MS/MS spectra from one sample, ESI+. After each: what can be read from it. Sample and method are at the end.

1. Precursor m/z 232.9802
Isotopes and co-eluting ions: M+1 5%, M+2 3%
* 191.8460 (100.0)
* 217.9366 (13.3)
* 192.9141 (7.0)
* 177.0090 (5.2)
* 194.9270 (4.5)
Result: Likely inorganic or metal-containing ion. A better scan would help confirm this. It comes off at 10.0 min. Collision energy 35.

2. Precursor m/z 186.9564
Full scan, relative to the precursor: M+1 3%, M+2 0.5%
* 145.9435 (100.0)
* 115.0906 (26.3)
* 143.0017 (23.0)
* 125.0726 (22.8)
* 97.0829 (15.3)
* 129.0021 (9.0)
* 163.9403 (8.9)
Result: Likely inorganic or metal-containing ion. A better scan would help confirm this. It comes off at 10.0 min. Collision energy 35.

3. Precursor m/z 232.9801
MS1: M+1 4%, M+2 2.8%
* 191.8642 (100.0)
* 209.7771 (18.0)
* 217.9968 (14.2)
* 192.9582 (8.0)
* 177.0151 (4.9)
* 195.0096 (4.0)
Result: Likely inorganic or metal-containing ion. A better scan would help confirm this. It comes off at 10.0 min. Collision energy 35.

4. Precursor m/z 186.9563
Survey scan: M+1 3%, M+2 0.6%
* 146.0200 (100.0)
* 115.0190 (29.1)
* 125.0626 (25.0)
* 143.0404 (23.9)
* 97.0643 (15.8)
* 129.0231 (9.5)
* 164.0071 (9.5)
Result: Likely inorganic or metal-containing ion. A better scan would help confirm this. It comes off at 10.1 min. Collision energy 35.

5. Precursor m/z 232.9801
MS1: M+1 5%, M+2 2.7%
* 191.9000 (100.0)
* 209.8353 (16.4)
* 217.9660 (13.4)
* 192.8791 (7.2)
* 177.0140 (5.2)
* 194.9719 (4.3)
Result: Likely inorganic or metal-containing ion. It comes off at 10.1 min. Collision energy 35.

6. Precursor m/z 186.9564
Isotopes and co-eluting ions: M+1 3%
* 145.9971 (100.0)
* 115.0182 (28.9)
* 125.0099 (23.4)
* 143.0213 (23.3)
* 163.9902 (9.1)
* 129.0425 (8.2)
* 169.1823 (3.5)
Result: Likely inorganic or metal-containing ion. A better scan would help confirm this. It comes off at 10.1 min. Collision energy 35.

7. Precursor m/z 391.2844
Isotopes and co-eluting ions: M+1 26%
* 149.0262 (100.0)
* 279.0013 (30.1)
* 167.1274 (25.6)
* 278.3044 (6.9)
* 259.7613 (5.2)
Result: Best ion formula, uncertain: C24H39O4+. Much of the strong signal is not assigned to this ion. It comes off at 10.1 min. Collision energy 35.

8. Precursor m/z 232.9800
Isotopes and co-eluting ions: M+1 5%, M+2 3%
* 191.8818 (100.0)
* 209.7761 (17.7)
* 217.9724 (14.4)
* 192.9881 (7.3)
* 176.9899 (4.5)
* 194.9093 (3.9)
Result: Likely inorganic or metal-containing ion. A better scan would help confirm this. It comes off at 10.1 min. Collision energy 35.

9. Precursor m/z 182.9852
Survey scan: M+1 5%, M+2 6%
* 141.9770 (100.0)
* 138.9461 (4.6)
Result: Likely inorganic or metal-containing ion. It comes off at 10.1 min. Collision energy 35.

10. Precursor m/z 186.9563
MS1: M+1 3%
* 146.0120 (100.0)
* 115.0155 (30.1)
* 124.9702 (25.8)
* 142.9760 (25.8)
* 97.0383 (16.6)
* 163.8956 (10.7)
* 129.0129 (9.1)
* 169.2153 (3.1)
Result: Likely inorganic or metal-containing ion. A better scan would help confirm this. It comes off at 10.1 min. Collision energy 35.

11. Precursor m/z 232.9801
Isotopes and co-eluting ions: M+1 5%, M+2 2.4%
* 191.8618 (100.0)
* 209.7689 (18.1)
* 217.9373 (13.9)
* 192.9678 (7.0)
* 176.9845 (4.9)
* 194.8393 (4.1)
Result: Likely inorganic or metal-containing ion. It comes off at 10.2 min. Collision energy 35.

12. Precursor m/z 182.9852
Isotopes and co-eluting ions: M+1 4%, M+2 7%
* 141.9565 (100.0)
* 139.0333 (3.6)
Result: Likely inorganic or metal-containing ion. It comes off at 10.2 min. Collision energy 35.

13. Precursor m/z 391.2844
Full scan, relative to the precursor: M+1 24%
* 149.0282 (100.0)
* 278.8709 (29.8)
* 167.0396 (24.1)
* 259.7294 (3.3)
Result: Best ion formula, uncertain: C24H39O4+. Much of the strong signal is not assigned to this ion. It comes off at 10.2 min. Collision energy 35.

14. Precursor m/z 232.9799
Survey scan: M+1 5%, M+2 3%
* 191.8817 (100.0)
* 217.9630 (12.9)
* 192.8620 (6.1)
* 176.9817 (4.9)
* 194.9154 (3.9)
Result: Likely inorganic or metal-containing ion. A better scan would help confirm this. It comes off at 10.2 min. Collision energy 35.

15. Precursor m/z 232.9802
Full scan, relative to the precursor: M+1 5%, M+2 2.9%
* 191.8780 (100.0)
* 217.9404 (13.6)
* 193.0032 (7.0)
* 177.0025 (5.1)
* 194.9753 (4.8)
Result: Likely inorganic or metal-containing ion. It comes off at 10.2 min. Collision energy 35.

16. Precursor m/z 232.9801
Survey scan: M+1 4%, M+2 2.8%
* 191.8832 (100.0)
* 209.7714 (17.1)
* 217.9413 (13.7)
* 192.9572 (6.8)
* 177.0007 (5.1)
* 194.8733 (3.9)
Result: Likely inorganic or metal-containing ion. It comes off at 10.3 min. Collision energy 35.

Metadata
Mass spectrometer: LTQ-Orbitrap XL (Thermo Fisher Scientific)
This injection: a blank or control run
Data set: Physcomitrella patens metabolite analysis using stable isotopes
